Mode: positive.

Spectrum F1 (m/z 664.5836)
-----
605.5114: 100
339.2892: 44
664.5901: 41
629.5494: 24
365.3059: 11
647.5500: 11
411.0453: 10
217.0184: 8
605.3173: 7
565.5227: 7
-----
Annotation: Mass differences fit H2O + NH3 to 629.5494, C3H9N to 605.5114. Retention 492 s.

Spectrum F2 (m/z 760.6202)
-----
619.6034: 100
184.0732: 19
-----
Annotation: The ion is C43H87NO7P+. Likely class: Glycerophospholipids. This scan alone may not settle the call. (p = 0.90). Retention 496 s.

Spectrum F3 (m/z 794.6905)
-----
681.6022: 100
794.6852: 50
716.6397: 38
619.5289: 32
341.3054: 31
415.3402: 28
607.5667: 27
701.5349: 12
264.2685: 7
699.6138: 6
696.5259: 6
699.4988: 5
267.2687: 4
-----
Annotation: Assigned ions: 716.6397 C42H86NO7+, 681.6022 C42H81O6+, 619.5289 C39H71O5+, 341.3054 C21H41O3+. A weak lead: HexCer 42:1;O2, C48H93NO8, [M+H-H2O]+. (p = 0.56). Retention 504 s.

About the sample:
Species: Mus musculus
This injection: time: 10.4 months of age; method: QTOF positive mode; treatment: control diet (maternal); material: plasma
Dataset: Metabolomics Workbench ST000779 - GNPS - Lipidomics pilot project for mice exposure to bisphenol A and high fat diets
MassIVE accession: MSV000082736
